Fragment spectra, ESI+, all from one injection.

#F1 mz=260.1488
99.044,0.104[C5H7O2+]  99.081,0.093[C6H11O+]  109.101,0.798[C8H13+]  123.080,0.182[C8H11O+]  127.075,0.087[C7H11O2+]  127.112,0.730[C8H15O+]  149.132,0.089[C11H17+]  151.111,0.308[C10H15O+]  169.122,0.104[C10H17O2+ (loss of C2H5NO3)]  173.132,0.095  183.101,0.110[C10H15O3+ (loss of C2H7NO2)]  191.143,0.198  209.153,0.705  227.164,1.000
Assignment: Ion C12H22NO5+, likely [M+NH4]+ of C12H18O5; structure open. tR 2.8 min.

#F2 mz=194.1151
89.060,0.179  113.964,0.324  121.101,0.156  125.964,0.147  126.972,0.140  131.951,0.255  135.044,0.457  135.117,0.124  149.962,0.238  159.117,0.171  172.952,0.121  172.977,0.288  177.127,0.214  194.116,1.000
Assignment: Likely inorganic or metal-containing ion. A better scan would help confirm this. tR 2.8 min.

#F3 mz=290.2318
99.044,0.118[C5H7O2+]  99.081,0.126[C6H11O+]  107.086,0.122[C8H11+]  109.101,0.514[C8H13+]  122.027,0.394  123.080,0.110[C8H11O+]  127.112,0.501[C8H15O+]  151.112,0.178[C10H15O+]  171.101,0.151  191.143,0.115[C13H19O+ (loss of C2H13NO3)]  203.073,0.240  209.153,0.490[C13H21O2+ (loss of C2H11NO2)]  227.164,1.000[C13H23O3+ (loss of C2H9NO)]  228.167,0.132
Assignment: Ion C15H32NO4+, likely [M+NH4]+ of C15H28O4; structure open. tR 2.8 min.

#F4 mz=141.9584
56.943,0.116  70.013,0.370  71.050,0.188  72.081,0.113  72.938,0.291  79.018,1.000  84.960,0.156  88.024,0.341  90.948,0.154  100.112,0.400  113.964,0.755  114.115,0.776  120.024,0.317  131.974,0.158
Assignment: Probably not a sample metabolite as such: iron adduct ion, FeC3H4NO2+. A better scan would help confirm this. tR 2.8 min.

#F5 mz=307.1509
84.045,0.032  95.049,0.044[C6H7O+]  95.086,0.048[C7H11+]  99.044,0.040[C5H7O2+]  107.086,0.027[C8H11+]  109.065,0.033[C7H9O+]  123.080,0.049[C8H11O+]  135.080,0.028[C9H11O+]  162.022,0.032  167.067,0.063[C7H12NaO3+]  167.107,0.027[C10H15O2+]  264.107,0.028  289.140,0.085[C15H22NaO4+ (loss of H2O)]  307.151,1.000[C15H24NaO5+ (precursor)]
Assignment: Best ion formula, uncertain: C15H24NaO5+. A better scan would help confirm this. tR 2.8 min.

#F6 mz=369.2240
81.034,0.035[C5H5O+]  85.029,0.082[C4H5O2+]  87.044,0.067[C4H7O2+]  89.060,0.121[C4H9O2+]  101.060,0.037[C5H9O2+]  123.080,0.041[C8H11O+]  133.101,0.045[C10H13+]  149.096,0.040[C10H13O+]  151.112,0.091[C10H15O+]  165.127,0.176[C11H17O+]  191.143,0.067[C13H19O+]  209.153,0.429[C13H21O2+]  351.214,0.082[C18H32NaO5+ (loss of H2O)]  369.224,1.000[C18H34NaO6+ (precursor)]
Assignment: Ion C18H34NaO6+, likely [M+Na]+ of C18H34O6; structure open. A better scan would help confirm this. tR 2.9 min.

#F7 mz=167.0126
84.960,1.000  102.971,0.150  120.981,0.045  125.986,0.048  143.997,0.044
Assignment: Likely inorganic or metal-containing ion. tR 2.9 min.

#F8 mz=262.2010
71.050,0.110[C4H7O+]  85.065,0.222[C5H9O+]  91.888,0.119  99.044,0.233[C5H7O2+]  105.034,0.243[C7H5O+]  123.081,0.194[C8H11O+]  125.096,0.246[C8H13O+]  151.112,0.281[C10H15O+]  173.132,0.141[C13H17+ (loss of H11NO4)]  191.143,0.198[C13H19O+ (loss of H9NO3)]  209.153,1.000[C13H21O2+ (loss of 2 H2O + NH3)]  227.164,0.299[C13H23O3+ (loss of H2O + NH3)]  228.167,0.133  239.971,0.149
Assignment: Ion C13H28NO4+, likely [M+NH4]+ of C13H24O4; structure open. tR 2.9 min.

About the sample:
Organism: Homo sapiens
Instrument: Q Exactive
Study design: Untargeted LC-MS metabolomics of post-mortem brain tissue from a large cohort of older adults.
Sample: material: brain tissue
Title: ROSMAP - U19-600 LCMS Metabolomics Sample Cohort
